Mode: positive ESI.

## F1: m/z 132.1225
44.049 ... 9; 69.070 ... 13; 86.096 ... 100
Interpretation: Formula: undetermined. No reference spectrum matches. The spectrum may be mixed. Retention time: 330 s. CE 50.

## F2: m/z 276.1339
70.065 ... 100 <C4H8N+>; 71.068 ... 28; 84.045 ... 16 <C4H6NO+>; 84.081 ... 19 <C5H10N+>; 120.081 ... 40 <C8H10N+>; 195.114 ... 12
Interpretation: Tentative composition C14H18N3O3+. Class: Carboxylic acids and derivatives. (p = 0.86). Retention time: 106 s. CE 50.

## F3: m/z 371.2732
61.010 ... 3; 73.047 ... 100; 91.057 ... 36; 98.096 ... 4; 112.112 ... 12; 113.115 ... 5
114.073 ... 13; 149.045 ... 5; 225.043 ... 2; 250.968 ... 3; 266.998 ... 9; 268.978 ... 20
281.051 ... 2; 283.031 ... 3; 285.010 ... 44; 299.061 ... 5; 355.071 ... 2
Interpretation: Composition C19H36N3O4+; not identified further. The selected precursor is its M+1 isotope peak. The spectrum may be mixed. Retention time: 50 s. CE 50.

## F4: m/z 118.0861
55.054 ... 21 <C4H7+>; 72.081 ... 100 <C4H10N+>; 118.086 ... 6 <C5H12NO2+ precursor>
Interpretation: Composition C5H12NO2+; not identified further. Class: Carboxylic acids and derivatives. May be an in-source fragment. (p = 1.00). Retention time: 53 s. CE 50.

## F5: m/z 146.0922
49.097 ... 15; 56.179 ... 17; 74.024 ... 100 <C2H4NO2+>; 84.045 ... 44 <C4H6NO+>; 133.644 ... 18
Interpretation: Composition C5H12N3O2+; not identified further. (p = 0.99). Retention time: 389 s. CE 50.

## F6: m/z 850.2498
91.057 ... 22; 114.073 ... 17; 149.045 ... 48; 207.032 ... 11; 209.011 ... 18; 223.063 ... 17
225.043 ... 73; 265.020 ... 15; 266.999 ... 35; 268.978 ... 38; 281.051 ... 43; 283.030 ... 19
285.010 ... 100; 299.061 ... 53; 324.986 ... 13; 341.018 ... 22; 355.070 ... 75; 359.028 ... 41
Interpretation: Fragments with one fitting formula: 149.045 C5H9O5+. Formula: undetermined. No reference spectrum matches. Retention time: 45 s. CE 50.

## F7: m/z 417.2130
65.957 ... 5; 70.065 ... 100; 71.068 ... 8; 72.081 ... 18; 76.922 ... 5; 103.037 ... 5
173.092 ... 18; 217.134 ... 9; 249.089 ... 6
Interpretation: Fragments with one fitting formula: 173.092 C7H13N2O3+, 72.081 C4H10N+, 70.065 C4H8N+. Commonly read as 70.065 (proline immonium), though other structures fit. Ranked ion formulas (unconfirmed): C21H29N4O5+ (64% of fragment height). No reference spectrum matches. Retention time: 341 s. CE 50.

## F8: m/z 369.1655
56.999 ... 6; 70.065 ... 100 <C4H8N+>; 72.029 ... 7; 72.081 ... 7 <C4H10N+>; 82.065 ... 7 <C5H8N+>; 84.081 ... 22 <C5H10N+>
86.097 ... 7 <C5H12N+>; 96.081 ... 9 <C6H10N+>; 97.028 ... 40 <C5H5O2+>; 98.096 ... 11 <C6H12N+>; 120.081 ... 8 <C8H10N+>; 123.920 ... 6
153.103 ... 11 <C8H13N2O+>; 156.080 ... 12 <C11H10N+>; 166.086 ... 40 <C9H12NO2+>; 210.076 ... 39 <C10H12NO4+>; 221.129 ... 7; 325.175 ... 8 <C16H25N2O5+>
Interpretation: C17H25N2O7+; most likely C17H24N2O7 as [M+H]+. No structure assigned. Class: Carboxylic acids and derivatives. (p = 0.89). Retention time: 56 s. CE 50.

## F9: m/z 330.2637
55.054 ... 9 <C4H7+>; 57.070 ... 8 <C4H9+>; 70.065 ... 100 <C4H8N+>; 71.068 ... 29; 72.081 ... 80 <C4H10N+>; 73.084 ... 3
74.060 ... 3; 84.081 ... 11 <C5H10N+>; 86.096 ... 55 <C5H12N+>; 87.099 ... 3; 88.076 ... 7 <C4H10NO+>; 106.087 ... 5 <C4H12NO2+>
109.911 ... 2; 169.133 ... 5; 170.137 ... 4; 171.150 ... 3; 185.165 ... 11; 312.325 ... 5
Interpretation: C18H36NO4+; most likely C18H35NO4 as [M+H]+. No structure assigned. (p = 0.73). Retention time: 50 s. CE 50.

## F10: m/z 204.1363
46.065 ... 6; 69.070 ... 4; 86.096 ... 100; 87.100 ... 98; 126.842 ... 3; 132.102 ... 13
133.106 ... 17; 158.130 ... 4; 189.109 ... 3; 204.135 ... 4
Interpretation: Fragments with one fitting formula: 132.102 C6H14NO2+, 86.096 C5H12N+, 46.065 C2H8N+. Commonly read as 86.096 (leucine or isoleucine immonium), though other structures fit. Formula: undetermined. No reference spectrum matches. The spectrum may be mixed. Retention time: 376 s. CE 50.

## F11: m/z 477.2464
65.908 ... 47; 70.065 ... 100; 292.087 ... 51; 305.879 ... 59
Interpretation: Composition C22H38KN4O5+; not identified further. Another ion of the same compound would help confirm this. Some main peaks are unassigned, so the spectrum may be mixed. Retention time: 158 s. CE 50.

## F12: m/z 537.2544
70.949 ... 14; 71.030 ... 12; 84.044 ... 48 <C4H6NO+>; 86.096 ... 44 <C5H12N+>; 120.081 ... 100 <C8H10N+>; 131.956 ... 14
132.102 ... 26 <C6H14NO2+>; 138.837 ... 15; 166.088 ... 25; 226.975 ... 13; 248.206 ... 13; 512.356 ... 12
528.704 ... 12
Interpretation: C25H37N4O9+; most likely C25H36N4O9 as [M+H]+. No structure assigned. A better scan would help confirm this. (p = 0.77). Retention time: 284 s. CE 50.

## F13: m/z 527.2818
70.065 ... 100 <C4H8N+>; 72.081 ... 7 <C4H10N+>; 84.080 ... 4; 86.060 ... 18 <C4H8NO+>; 86.096 ... 7 <C5H12N+>; 127.087 ... 19 <C6H11N2O+>
133.141 ... 3; 143.082 ... 5 <C6H11N2O2+>; 155.082 ... 13 <C7H11N2O2+>; 169.133 ... 4; 171.077 ... 5 <C7H11N2O3+>; 187.107 ... 22 <C8H15N2O3+>
240.261 ... 3; 244.128 ... 7 <C10H18N3O4+>; 357.177 ... 9 <C15H25N4O6+>; 372.136 ... 3; 411.678 ... 3; 485.685 ... 3
Interpretation: C23H39N6O8+; most likely C23H38N6O8 as [M+H]+. No structure assigned. (p = 0.83). Retention time: 56 s. CE 50.

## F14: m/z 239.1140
73.885 ... 11; 82.053 ... 45; 95.060 ... 19 <C5H7N2+>; 98.060 ... 23 <C5H8NO+>; 110.071 ... 100 <C5H8N3+>; 122.071 ... 58 <C6H8N3+>
125.142 ... 10; 148.087 ... 35 <C8H10N3+>; 149.107 ... 25 <C9H13N2+>; 150.066 ... 21 <C7H8N3O+>; 167.093 ... 28 <C7H11N4O+>; 193.108 ... 53 <C9H13N4O+>
195.087 ... 66 <C8H11N4O2+>; 221.103 ... 65 <C10H13N4O2+>; 239.114 ... 40 <C10H15N4O3+ precursor>
Interpretation: C10H15N4O3+; most likely C10H14N4O3 as [M+H]+. No structure assigned. Class: Carboxylic acids and derivatives. (p = 0.83). Retention time: 371 s. CE 50.
Possible structures (probability): CC(O)C1NC(=O)C(Cc2cnc[nH]2)NC1=O as [M+H]+ (in silico): 13% | Thr-His, CC(O)C(N)C(=O)NC(Cc1cnc[nH]1)C(=O)O as [M+H-H2O]+: 10% | none of these: 77%

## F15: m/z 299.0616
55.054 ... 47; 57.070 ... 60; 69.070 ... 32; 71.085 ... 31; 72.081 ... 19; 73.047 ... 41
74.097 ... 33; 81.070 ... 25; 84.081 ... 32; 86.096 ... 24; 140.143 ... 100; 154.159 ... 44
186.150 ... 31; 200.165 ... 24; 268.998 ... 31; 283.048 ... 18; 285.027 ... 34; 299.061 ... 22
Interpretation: Fragments with one fitting formula: 86.096 C5H12N+, 84.081 C5H10N+, 81.070 C6H9+, 74.097 C4H12N+, 72.081 C4H10N+, 71.085 C5H11+, 69.070 C5H9+, 57.070 C4H9+, 55.054 C4H7+. Commonly read as 86.096 (leucine or isoleucine immonium), 84.081 (lysine or pipecolate immonium), though other structures fit. Formula: undetermined. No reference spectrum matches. Retention time: 47 s. CE 50.

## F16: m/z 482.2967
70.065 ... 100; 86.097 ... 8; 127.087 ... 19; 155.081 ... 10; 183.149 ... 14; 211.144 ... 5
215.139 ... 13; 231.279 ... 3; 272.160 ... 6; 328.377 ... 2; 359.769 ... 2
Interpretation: Fragments with one fitting formula: 155.081 C7H11N2O2+, 127.087 C6H11N2O+, 86.097 C5H12N+, 70.065 C4H8N+. Commonly read as 70.065 (proline immonium), though other structures fit. Formula: undetermined. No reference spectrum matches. Retention time: 213 s. CE 50.

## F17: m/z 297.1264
56.049 ... 6 <C3H6N+>; 61.010 ... 4 <C2H5S+>; 93.070 ... 2; 103.054 ... 9 <C8H7+>; 104.053 ... 5 <C4H10NS+>; 120.081 ... 100 <C8H10N+>
150.058 ... 3
Interpretation: Likely H-Phe-Met-OH, CSCCC(NC(=O)C(N)Cc1ccccc1)C(=O)O or a close isomer (C14H20N2O3S, [M+H]+). (p = 0.84). Retention time: 206 s. CE 50.
Possible structures for C14H20N2O3S [M+H]+ (probability): H-Phe-Met-OH, CSCCC(NC(=O)C(N)Cc1ccccc1)C(=O)O: 84% | none of these: 16%

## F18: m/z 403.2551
60.960 ... 48; 70.065 ... 67 <C4H8N+>; 72.081 ... 71 <C4H10N+>; 86.096 ... 73 <C5H12N+>; 110.071 ... 60 <C5H8N3+>; 196.065 ... 100
Interpretation: Tentative composition C18H35N4O6+. The call may need more than this one scan. (p = 0.62). Retention time: 400 s. CE 50.

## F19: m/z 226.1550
60.980 ... 15; 70.065 ... 88 <C4H8N+>; 72.081 ... 53 <C4H10N+>; 84.081 ... 80 <C5H10N+>; 86.096 ... 34 <C5H12N+>; 87.100 ... 22
99.092 ... 56 <C5H11N2+>; 112.076 ... 24 <C6H10NO+>; 127.087 ... 69 <C6H11N2O+>; 138.128 ... 23 <C9H16N+>; 183.114 ... 17; 183.150 ... 46 <C10H19N2O+>
211.144 ... 100; 217.053 ... 16
Interpretation: Composition C11H20N3O2+; not identified further. (p = 0.94). Retention time: 83 s. CE 50.

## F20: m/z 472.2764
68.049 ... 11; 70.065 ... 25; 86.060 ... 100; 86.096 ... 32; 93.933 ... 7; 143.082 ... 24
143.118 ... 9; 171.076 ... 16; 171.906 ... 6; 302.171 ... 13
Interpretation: Fragments with one fitting formula: 171.076 C7H11N2O3+, 143.118 C7H15N2O+, 143.082 C6H11N2O2+, 86.096 C5H12N+, 86.060 C4H8NO+, 70.065 C4H8N+, 68.049 C4H6N+. Commonly read as 86.096 (leucine or isoleucine immonium), 70.065 (proline immonium), though other structures fit. Formula: undetermined. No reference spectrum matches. Retention time: 385 s. CE 50.

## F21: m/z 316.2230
55.054 ... 8 <C4H7+>; 56.049 ... 9 <C3H6N+>; 70.065 ... 7 <C4H8N+>; 72.081 ... 100 <C4H10N+>; 82.050 ... 7; 171.150 ... 18 <C9H19N2O+>
210.772 ... 8
Interpretation: Likely CC(C)C(N)C(=O)NC(C(=O)NC(C(=O)O)C(C)C)C(C)C or a close isomer (C15H29N3O4, [M+H]+). (p = 0.75). Retention time: 254 s. CE 50.
Possible structures for C15H29N3O4 [M+H]+ (probability): CC(C)C(N)C(=O)NC(C(=O)NC(C(=O)O)C(C)C)C(C)C: 75% | none of these: 25%

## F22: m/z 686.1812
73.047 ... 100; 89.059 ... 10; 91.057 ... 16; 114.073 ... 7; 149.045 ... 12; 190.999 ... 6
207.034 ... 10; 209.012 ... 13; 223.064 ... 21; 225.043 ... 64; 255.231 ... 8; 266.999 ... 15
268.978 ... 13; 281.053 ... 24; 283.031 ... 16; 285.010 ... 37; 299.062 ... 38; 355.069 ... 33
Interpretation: Fragments with one fitting formula: 149.045 C6H5N4O+, 89.059 C4H9O2+. Formula: undetermined. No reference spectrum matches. Retention time: 47 s. CE 50.

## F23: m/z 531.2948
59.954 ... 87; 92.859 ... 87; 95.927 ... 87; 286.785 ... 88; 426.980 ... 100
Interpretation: Tentative composition C30H43O8+. Some main peaks are unassigned, so the spectrum may be mixed. Retention time: 369 s. CE 50.

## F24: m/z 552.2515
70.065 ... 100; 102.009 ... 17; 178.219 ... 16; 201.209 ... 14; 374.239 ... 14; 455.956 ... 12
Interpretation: Fragments with one fitting formula: 70.065 C4H8N+. Commonly read as 70.065 (proline immonium), though other structures fit. Ranked ion formulas (unconfirmed): C30H38N3O5S+ (61% of fragment height). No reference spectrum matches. Retention time: 362 s. CE 50.

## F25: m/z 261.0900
56.049 ... 42 <C3H6N+>; 61.011 ... 20 <C2H5S+>; 68.050 ... 4; 70.065 ... 8 <C4H8N+>; 84.044 ... 100 <C4H6NO+>; 86.096 ... 4 <C5H12N+>
87.026 ... 5 <C4H7S+>; 102.055 ... 6 <C4H8NO2+>; 104.053 ... 32 <C4H10NS+>; 107.049 ... 6 <C7H7O+>; 120.081 ... 5 <C8H10N+>; 130.049 ... 11 <C5H8NO3+>
133.032 ... 21 <C5H9O2S+>; 136.076 ... 5 <C8H10NO+>; 150.058 ... 23 <C5H12NO2S+>; 158.060 ... 4 <C10H8NO+>; 167.081 ... 23 <C8H11N2O2+>; 213.087 ... 10 <C9H13N2O4+>
Interpretation: [M+H]+ of C10H16N2O4S; a weak lead is PyroGlu-Met, CSCCC(NC(=O)C1CCC(=O)N1)C(=O)O or something close to it. (p = 0.61). Retention time: 180 s. CE 50.
Possible structures for C10H16N2O4S [M+H]+ (probability): PyroGlu-Met, CSCCC(NC(=O)C1CCC(=O)N1)C(=O)O: 24% | none of these: 76%

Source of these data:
Mass spectrometer: Thermo Orbitrap Exploris 240
Run type: pooled QC
This injection: material: Bacterial cells
Data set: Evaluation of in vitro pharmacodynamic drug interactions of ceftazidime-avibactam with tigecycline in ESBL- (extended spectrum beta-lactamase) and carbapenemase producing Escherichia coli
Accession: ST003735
